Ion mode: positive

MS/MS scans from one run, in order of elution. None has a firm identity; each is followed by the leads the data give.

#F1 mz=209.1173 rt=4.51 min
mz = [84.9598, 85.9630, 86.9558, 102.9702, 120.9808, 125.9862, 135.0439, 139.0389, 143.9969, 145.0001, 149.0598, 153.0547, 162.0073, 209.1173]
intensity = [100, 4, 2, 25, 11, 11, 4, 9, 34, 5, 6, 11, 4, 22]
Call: Tentative composition C12H17O3+. Another ion of the same compound would help confirm this. Much of the strong signal is not assigned to this ion.

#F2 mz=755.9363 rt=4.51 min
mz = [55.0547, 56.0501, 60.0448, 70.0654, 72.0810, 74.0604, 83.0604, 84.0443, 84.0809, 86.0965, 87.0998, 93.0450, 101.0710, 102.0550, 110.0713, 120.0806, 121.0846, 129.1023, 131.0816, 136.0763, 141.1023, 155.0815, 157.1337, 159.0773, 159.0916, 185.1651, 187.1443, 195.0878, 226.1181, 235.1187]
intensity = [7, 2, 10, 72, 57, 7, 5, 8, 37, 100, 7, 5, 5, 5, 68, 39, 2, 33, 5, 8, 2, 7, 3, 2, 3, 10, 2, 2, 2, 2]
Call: Low-mass fragments fit 155.0815 C7H11N2O2+, 136.0763 C8H10NO+, 129.1023 C6H13N2O+, 120.0806 C8H10N+, 110.0713 C5H8N3+, 102.0550 C4H8NO2+, 101.0710 C4H9N2O+, 93.0450 C5H5N2+, 86.0965 C5H12N+, 84.0809 C5H10N+, 84.0443 C4H6NO+, 83.0604 C4H7N2+, 74.0604 C3H8NO+, 72.0810 C4H10N+, 70.0654 C4H8N+, 60.0448 C2H6NO+, 55.0547 C4H7+.

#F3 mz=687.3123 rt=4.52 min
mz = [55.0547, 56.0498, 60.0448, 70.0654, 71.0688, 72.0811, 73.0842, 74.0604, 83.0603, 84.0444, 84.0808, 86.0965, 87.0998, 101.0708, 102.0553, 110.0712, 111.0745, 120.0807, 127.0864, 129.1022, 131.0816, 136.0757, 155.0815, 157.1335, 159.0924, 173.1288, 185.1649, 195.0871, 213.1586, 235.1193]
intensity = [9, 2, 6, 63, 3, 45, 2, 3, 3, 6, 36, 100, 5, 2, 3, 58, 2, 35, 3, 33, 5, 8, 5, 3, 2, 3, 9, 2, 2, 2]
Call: Low-mass fragments fit 155.0815 C7H11N2O2+, 136.0757 C8H10NO+, 131.0816 C5H11N2O2+, 129.1022 C6H13N2O+, 120.0807 C8H10N+, 110.0712 C5H8N3+, 86.0965 C5H12N+, 84.0808 C5H10N+, 84.0444 C4H6NO+, 72.0811 C4H10N+, 70.0654 C4H8N+, 60.0448 C2H6NO+, 55.0547 C4H7+.

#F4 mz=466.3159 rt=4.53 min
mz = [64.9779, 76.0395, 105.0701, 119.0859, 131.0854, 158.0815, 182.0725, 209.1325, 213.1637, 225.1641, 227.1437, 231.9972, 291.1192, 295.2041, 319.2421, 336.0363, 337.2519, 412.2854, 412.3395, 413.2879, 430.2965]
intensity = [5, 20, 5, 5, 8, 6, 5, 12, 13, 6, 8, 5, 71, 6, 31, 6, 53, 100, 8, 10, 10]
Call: [M+H]+ of C26H43NO6; best candidate, uncertain: glycocholic acid, CC(CCC(=O)NCC(=O)O)C1CCC2C3C(O)CC4CC(O)CCC4(C)C3CC(O)C12C. Class: Steroids and steroid derivatives.
Possible structures for C26H43NO6 [M+H]+ (probability): 70% glycocholic acid, CC(CCC(=O)NCC(=O)O)C1CCC2C3C(O)CC4CC(O)CCC4(C)C3CC(O)C12C; 6% CC(CCC(=O)NCC(=O)O)C1CCC2C3(O)CCC4CC(O)CCC4(C)C3CC(O)C12C; 24% other
Peaks: 430.2965 C26H40NO4+ loss of 2 H2O; 412.2854 C26H38NO3+ loss of 3 H2O; 337.2519 C24H33O+; 319.2421 C24H31+; 227.1437 C16H19O+; 225.1641 C17H21+; 213.1637 C16H21+; 209.1325 C16H17+; 158.0815 C7H12NO3+; 131.0854 C10H11+; 119.0859 C9H11+; 105.0701 C8H9+; 76.0395 C2H6NO2+

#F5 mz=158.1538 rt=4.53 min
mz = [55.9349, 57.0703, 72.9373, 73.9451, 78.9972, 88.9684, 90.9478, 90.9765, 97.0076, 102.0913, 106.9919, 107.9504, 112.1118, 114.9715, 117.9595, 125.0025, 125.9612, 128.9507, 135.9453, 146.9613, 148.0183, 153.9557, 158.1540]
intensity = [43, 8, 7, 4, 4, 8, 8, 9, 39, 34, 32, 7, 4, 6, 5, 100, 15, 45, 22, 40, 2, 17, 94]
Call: Likely formula C9H19NO ([M+H]+, ion C9H20NO+). Much of the strong signal is not assigned to this ion.

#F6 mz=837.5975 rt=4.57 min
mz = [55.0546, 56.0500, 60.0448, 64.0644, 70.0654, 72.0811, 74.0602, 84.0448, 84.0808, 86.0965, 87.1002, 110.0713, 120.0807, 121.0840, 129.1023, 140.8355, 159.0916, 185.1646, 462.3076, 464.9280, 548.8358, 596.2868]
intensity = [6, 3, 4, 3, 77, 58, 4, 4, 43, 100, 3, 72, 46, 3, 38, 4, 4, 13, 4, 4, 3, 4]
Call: Tentative composition C48H82N2NaO8+. Another ion of the same compound would help confirm this.
Peaks: 185.1646 C10H21N2O+; 159.0916 C10H11N2+; 129.1023 C6H13N2O+; 120.0807 C8H10N+; 86.0965 C5H12N+; 84.0808 C5H10N+; 72.0811 C4H10N+; 70.0654 C4H8N+; 55.0546 C4H7+

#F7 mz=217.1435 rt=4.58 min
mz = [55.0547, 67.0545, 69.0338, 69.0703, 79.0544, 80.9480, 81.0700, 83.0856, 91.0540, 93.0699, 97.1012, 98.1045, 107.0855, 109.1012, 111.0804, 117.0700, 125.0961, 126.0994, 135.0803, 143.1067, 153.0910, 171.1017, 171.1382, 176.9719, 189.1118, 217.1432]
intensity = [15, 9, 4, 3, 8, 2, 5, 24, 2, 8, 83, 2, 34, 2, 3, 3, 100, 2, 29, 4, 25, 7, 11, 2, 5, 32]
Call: [M+H]+ of C11H20O4; best candidate, uncertain: azelaic acid monoethyl ester, CCOC(=O)CCCCCCCC(=O)O.
Possible structures for C11H20O4 [M+H]+ (probability): 54% azelaic acid monoethyl ester, CCOC(=O)CCCCCCCC(=O)O; 3% Undecanedioic acid, O=C(O)CCCCCCCCCC(=O)O; 43% other
Peaks: 217.1432 C11H21O4+ precursor; 189.1118 C9H17O4+ loss of C2H4; 171.1382 C10H19O2+ loss of CH2O2; 171.1017 C9H15O3+ loss of C2H6O; 153.0910 C9H13O2+ loss of C2H8O2; 135.0803 C9H11O+ loss of C2H10O3; 125.0961 C8H13O+ loss of C3H8O3; 107.0855 C8H11+; 97.1012 C7H13+; 93.0699 C7H9+; 83.0856 C6H11+; 81.0700 C6H9+; 79.0544 C6H7+; 69.0338 C4H5O+; 67.0545 C5H7+; 55.0547 C4H7+

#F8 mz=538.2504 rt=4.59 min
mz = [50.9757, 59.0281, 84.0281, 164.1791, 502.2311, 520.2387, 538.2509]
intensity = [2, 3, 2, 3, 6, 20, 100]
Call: Tentative composition C30H34F2N3O4+. A better scan would help confirm this.
Possible structures for C30H33F2N3O4 [M+H]+ (probability): 7% CC(C)(O)c1ccc(CN2CCC(c3ccc4ncc(C5CCC(=O)NC5=O)cc4c3F)C(C)(O)C2)cc1F; 4% Cc1cccc(C(F)F)c1Oc1ccc(C(C)(C)O)cc1-c1cn(C)c(=O)c2[nH]c(C(=O)NC(C)(C)C)cc12; 89% other
Peaks: 538.2509 C30H34F2N3O4+ precursor; 520.2387 C30H32F2N3O3+ loss of H2O; 502.2311 C30H30F2N3O2+ loss of 2 H2O

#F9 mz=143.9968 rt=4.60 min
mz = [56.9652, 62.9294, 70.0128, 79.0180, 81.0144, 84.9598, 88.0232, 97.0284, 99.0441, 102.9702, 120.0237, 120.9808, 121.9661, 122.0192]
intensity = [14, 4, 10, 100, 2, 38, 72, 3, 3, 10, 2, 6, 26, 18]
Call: Likely inorganic or metal-containing ion. A better scan would help confirm this.

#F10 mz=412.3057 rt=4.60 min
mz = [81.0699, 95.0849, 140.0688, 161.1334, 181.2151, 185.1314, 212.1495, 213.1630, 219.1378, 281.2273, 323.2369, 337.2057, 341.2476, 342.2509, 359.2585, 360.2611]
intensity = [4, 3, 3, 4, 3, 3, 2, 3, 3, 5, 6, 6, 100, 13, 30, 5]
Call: [M+NH4]+ of C23H38O5; best candidate, uncertain: Norcholic acid, CC(CC(=O)O)C1CCC2C3C(O)CC4CC(O)CCC4(C)C3CC(O)C12C.
Possible structures for C23H38O5 [M+NH4]+ (probability): 62% Norcholic acid, CC(CC(=O)O)C1CCC2C3C(O)CC4CC(O)CCC4(C)C3CC(O)C12C; 8% Noravicholic acid, CC(CC(=O)O)C1C(O)CC2C3C(O)CC4CC(O)CCC4(C)C3CCC21C; 5% CC(CCC(=O)O)C1CCC2C1C(O)CC1C2C(O)CC2CC(O)CCC21C; 3% CC12CCC(O)CC1CC(O)C1C2CC(O)C2(C)C(CCCC(=O)O)CCC12; 3% CC(CCC(=O)O)C1CCC2C3C(O)CC4CC(O)CCC4C3CC(O)C12C; 19% other
Peaks: 359.2585 C23H35O3+ loss of 2 H2O + NH3; 341.2476 C23H33O2+ loss of H9NO3; 323.2369 C23H31O+ loss of H11NO4; 281.2273 C21H29+; 81.0699 C6H9+

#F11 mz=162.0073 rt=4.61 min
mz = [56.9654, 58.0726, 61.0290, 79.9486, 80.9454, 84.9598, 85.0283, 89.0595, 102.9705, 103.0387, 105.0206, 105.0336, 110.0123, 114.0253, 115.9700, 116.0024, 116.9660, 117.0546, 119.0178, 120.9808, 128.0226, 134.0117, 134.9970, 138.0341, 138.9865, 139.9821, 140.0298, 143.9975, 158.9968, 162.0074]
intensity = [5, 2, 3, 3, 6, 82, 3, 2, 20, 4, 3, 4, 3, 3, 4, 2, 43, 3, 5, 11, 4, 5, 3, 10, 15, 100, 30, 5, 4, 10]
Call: Likely inorganic or metal-containing ion.

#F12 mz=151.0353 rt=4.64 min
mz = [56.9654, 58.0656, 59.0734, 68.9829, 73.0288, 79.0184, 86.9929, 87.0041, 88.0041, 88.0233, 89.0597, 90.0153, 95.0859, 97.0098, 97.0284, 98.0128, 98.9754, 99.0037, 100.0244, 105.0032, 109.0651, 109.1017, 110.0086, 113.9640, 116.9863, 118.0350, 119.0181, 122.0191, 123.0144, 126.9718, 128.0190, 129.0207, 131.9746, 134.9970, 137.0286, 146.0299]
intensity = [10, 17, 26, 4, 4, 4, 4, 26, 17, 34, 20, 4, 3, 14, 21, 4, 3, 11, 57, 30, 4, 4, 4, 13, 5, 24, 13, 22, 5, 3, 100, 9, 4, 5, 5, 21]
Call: Likely magnesium adduct ion: MgC5H7N2O2+.

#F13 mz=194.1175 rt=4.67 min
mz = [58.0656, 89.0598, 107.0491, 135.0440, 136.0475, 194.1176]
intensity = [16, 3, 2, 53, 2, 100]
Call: [M]+ of C11H16NO2; best candidate, uncertain: (4-carboxyphenyl)methyl-trimethylazanium, C[N+](C)(C)Cc1ccc(C(=O)O)cc1.
Possible structures for C11H16NO2 [M]+ (probability): 58% (4-carboxyphenyl)methyl-trimethylazanium, C[N+](C)(C)Cc1ccc(C(=O)O)cc1; 6% (3-carboxyphenyl)methyl-trimethylazanium, C[N+](C)(C)Cc1cccc(C(=O)O)c1; 36% other
Peaks: 194.1176 C11H16NO2+ precursor; 135.0440 C8H7O2+ loss of C3H9N; 107.0491 C7H7O+ loss of C4H9NO; 58.0656 C3H8N+

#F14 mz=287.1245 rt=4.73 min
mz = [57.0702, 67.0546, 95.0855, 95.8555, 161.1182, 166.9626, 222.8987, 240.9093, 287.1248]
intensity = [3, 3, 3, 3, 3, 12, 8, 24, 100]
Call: Low-mass fragments fit 95.0855 C7H11+, 67.0546 C5H7+, 57.0702 C4H9+.

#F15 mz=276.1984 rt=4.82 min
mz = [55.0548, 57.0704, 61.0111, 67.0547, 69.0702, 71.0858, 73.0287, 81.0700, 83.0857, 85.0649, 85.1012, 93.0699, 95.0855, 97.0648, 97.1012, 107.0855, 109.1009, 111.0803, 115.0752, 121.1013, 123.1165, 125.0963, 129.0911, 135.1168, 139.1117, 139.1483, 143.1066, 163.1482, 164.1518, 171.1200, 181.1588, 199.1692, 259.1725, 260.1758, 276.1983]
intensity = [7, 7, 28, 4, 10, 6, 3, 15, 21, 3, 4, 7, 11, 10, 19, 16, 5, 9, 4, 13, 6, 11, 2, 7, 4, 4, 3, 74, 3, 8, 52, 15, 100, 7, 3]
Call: Precursor loses NH3 to 259.1725. Tentative formulas, best first: C14H30NO2S+, score 0.69. Top candidate: [M+H]+ of C14H29NO2S. Assuming C14H30NO2S+: fragments: 259.1725 C14H27O2S+, 199.1692 C12H23O2+, 181.1588 C12H21O+, 171.1200 C10H19S+, 163.1482 C12H19+, 135.1168 C10H15+, 125.0963 C8H13O+, 123.1165 C9H15+, 121.1013 C9H13+, 115.0752 C6H11O2+, 111.0803 C7H11O+, 109.1009 C8H13+, 107.0855 C8H11+, 97.1012 C7H13+, 97.0648 C6H9O+, 95.0855 C7H11+, 93.0699 C7H9+, 85.1012 C6H13+, 83.0857 C6H11+, 81.0700 C6H9+, 71.0858 C5H11+, 69.0702 C5H9+, 61.0111 C2H5S+, 57.0704 C4H9+, 55.0548 C4H7+.

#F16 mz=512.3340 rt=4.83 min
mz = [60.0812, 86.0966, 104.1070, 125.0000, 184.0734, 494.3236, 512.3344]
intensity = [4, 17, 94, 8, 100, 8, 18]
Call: A weak lead: LPC 16:0;O, C24H50NO8P, [M+H]+.
Peaks: 512.3344 C24H51NO8P+ precursor; 494.3236 C24H49NO7P+ loss of H2O; 184.0734 C5H15NO4P+; 125.0000 C2H6O4P+; 104.1070 C5H14NO+; 86.0966 C5H12N+; 60.0812 C3H10N+
